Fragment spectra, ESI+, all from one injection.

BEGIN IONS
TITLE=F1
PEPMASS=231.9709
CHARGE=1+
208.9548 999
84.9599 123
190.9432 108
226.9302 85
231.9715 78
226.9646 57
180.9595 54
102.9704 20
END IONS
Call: Reads as inorganic or metal-containing ion. Elutes at 33 s.

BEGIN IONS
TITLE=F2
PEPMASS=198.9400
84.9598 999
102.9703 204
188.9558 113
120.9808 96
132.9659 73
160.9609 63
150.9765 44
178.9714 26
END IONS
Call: Reads as inorganic or metal-containing ion. Elutes at 33 s.

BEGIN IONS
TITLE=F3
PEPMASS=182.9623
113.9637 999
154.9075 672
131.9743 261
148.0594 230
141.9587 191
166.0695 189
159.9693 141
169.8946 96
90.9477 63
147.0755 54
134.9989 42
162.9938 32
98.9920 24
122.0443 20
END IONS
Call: Reads as inorganic or metal-containing ion. Elutes at 34 s.

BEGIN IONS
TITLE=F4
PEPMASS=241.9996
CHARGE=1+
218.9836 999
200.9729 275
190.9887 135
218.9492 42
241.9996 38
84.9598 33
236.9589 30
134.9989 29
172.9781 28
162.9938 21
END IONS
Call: Reads as inorganic or metal-containing ion. Elutes at 34 s.

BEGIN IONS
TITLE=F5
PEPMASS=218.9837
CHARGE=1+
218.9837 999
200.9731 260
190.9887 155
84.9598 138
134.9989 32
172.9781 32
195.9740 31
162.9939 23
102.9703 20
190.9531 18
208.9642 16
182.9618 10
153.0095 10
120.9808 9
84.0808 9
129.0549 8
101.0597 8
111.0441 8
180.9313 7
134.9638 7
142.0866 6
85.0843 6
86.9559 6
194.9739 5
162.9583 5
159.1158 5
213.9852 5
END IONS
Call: Likely calcium adduct ion: CaC8H5NO4+. Elutes at 34 s.

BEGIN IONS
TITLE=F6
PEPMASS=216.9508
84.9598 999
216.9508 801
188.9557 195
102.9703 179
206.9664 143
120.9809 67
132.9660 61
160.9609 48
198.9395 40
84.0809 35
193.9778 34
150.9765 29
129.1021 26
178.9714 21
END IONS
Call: Reads as inorganic or metal-containing ion. Elutes at 34 s.

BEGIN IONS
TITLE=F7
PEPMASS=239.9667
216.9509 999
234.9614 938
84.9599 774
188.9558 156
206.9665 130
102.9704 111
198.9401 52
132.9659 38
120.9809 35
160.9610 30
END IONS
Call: Reads as inorganic or metal-containing ion. Elutes at 35 s.

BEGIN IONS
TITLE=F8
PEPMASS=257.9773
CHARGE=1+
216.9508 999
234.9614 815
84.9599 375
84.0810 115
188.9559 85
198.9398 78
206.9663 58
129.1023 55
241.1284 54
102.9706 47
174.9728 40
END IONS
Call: Reads as inorganic or metal-containing ion. Elutes at 35 s.

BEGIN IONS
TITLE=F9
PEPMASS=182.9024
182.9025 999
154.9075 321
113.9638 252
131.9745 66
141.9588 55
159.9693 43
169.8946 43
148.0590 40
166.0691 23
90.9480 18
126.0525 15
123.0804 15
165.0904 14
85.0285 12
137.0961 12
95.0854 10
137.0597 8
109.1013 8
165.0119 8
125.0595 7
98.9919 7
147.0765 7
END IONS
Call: Reads as inorganic or metal-containing ion. Elutes at 36 s.

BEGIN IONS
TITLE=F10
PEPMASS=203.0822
203.0826 999 C6H16N2NaO2S+ precursor
185.0720 520 C6H14N2NaOS+
84.0809 429 C5H10N+
144.1020 411
167.0615 314
144.0347 100
143.0317 70
84.9599 69
100.0242 61
129.1022 43 C6H13N2O+
179.9804 38
162.0079 36
157.1012 34
104.9927 34
197.9911 32
143.9972 31
84.0443 29 C4H6NO+
112.1125 28
107.0858 25
192.9877 24
126.0556 24
97.0649 22 C6H9O+
110.1373 21
END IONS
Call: Likely formula C6H16N2O2S ([M+Na]+, ion C6H16N2NaO2S+). This ion alone may not settle the call. Elutes at 37 s.

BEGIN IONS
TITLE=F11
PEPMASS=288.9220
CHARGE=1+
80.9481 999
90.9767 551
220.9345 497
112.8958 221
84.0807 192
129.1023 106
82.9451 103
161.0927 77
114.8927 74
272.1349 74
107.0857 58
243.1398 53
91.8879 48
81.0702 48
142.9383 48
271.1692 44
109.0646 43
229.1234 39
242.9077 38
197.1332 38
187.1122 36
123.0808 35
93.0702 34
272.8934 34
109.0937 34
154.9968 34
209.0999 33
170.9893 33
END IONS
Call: Reads as inorganic or metal-containing ion. A better scan would help confirm this. Elutes at 37 s.

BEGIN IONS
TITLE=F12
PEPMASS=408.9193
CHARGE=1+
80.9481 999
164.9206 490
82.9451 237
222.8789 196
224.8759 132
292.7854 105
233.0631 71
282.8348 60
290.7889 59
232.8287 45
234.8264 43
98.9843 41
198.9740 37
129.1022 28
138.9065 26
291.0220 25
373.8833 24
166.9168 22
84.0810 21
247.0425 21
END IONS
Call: Reads as inorganic or metal-containing ion. Elutes at 37 s.

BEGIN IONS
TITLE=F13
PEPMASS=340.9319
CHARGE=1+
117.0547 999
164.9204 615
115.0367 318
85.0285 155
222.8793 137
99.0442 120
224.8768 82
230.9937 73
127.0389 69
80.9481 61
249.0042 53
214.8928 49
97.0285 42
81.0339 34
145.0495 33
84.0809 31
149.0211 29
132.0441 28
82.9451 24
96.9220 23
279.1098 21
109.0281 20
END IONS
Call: Reads as inorganic or metal-containing ion. A better scan would help confirm this. Elutes at 38 s.

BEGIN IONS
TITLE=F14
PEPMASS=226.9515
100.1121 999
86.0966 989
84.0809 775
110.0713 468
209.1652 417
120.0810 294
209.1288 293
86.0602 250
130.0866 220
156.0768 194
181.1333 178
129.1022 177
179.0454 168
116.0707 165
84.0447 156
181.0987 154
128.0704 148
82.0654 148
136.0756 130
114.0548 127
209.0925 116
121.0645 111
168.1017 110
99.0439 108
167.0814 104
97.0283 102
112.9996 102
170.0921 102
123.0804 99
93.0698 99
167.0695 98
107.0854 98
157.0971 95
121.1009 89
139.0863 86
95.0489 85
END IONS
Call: Likely salt cluster ion: C3H3O6Na4+. A better scan would help confirm this. Elutes at 39 s.

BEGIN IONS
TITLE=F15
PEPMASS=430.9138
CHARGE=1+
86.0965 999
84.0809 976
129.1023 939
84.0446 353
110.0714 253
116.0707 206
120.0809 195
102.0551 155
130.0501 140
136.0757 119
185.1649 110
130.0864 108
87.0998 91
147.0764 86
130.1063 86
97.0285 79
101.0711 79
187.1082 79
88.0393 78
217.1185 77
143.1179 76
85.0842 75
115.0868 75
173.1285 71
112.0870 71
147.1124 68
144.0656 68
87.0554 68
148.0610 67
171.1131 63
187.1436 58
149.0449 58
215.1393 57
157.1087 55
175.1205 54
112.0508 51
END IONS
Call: Reads as inorganic or metal-containing ion. A better scan would help confirm this. Elutes at 39 s.

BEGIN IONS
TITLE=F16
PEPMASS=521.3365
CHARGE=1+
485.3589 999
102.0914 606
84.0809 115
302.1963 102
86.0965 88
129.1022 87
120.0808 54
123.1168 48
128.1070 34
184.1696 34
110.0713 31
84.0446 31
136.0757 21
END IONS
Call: Mass differences fit HCl to 485.3589. Low-mass fragments fit 129.1022 C6H13N2O+, 120.0808 C8H10N+, 102.0914 C5H12NO+, 86.0965 C5H12N+, 84.0809 C5H10N+. Formula: undetermined. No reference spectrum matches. Elutes at 41 s.

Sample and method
Source given for the study: environmental samples
Instrument: Q Exactive
Study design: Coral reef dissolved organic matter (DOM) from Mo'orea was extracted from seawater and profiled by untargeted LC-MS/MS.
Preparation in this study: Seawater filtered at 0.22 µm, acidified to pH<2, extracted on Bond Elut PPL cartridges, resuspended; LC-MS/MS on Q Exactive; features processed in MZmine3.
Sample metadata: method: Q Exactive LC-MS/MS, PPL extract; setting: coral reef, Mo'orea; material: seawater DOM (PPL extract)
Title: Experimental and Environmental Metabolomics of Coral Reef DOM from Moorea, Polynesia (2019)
